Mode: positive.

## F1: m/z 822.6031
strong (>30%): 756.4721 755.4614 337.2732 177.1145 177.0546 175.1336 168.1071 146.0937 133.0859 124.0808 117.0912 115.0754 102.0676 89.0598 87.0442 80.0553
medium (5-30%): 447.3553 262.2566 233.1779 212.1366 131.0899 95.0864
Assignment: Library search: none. No confident formula. Fragments with one fitting formula: 133.0859 C6H13O3+, 117.0912 C6H13O2+, 115.0754 C6H11O2+, 89.0598 C4H9O2+, 87.0442 C4H7O2+. Elutes at 387 s.

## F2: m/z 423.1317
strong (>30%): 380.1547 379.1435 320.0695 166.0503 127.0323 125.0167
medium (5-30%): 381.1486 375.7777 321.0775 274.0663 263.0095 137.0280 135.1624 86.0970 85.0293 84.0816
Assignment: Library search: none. No confident formula. Fragments with one fitting formula: 86.0970 C5H12N+, 84.0816 C5H10N+. Elutes at 44 s.

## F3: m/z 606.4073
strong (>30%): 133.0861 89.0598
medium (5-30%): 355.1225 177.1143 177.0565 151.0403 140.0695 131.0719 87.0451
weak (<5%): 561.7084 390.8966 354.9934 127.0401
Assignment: Ion formula probably C27H60NO13+. This spectrum alone may not be enough to confirm it. Elutes at 174 s.
Assigned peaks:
  89.0598: C4H9O2+
  133.0861: C6H13O3+
  177.0565: C13H7N+•
  177.1143: C11H15NO+•

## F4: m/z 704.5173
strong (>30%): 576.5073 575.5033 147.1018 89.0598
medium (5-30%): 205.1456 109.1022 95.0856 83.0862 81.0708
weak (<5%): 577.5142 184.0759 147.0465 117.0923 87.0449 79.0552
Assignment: Ion formula probably C34H74NO13+. This spectrum alone may not be enough to confirm it. Elutes at 268 s.
Assigned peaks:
  79.0552: C6H7+
  81.0708: C6H9+
  83.0862: C6H11+
  87.0449: C4H7O2+
  89.0598: C4H9O2+
  95.0856: C7H11+
  109.1022: C8H13+
  147.1018: C7H15O3+
  184.0759: C12H10NO+

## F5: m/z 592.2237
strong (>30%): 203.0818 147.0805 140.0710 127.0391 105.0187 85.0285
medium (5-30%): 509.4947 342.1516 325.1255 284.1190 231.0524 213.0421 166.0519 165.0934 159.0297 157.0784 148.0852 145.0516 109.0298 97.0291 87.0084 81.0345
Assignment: Ion formula probably C25H38NO15+. Elutes at 138 s.
Assigned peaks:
  85.0285: C4H5O2+
  87.0084: C3H3O3+
  97.0291: C5H5O2+
  105.0187: C3H5O4+
  127.0391: C6H7O3+
  147.0805: C10H11O+
  159.0297: C6H7O5+
  231.0524: C12H9NO4+•

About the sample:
Organism: Zea mays
MS platform: Q-Exactive
Preparation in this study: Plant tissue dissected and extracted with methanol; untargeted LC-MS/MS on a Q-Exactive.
Material: corn plant tissue
Treatment: untreated control
Extract: methanol
Dataset: Corn-Bacillus Interaction V
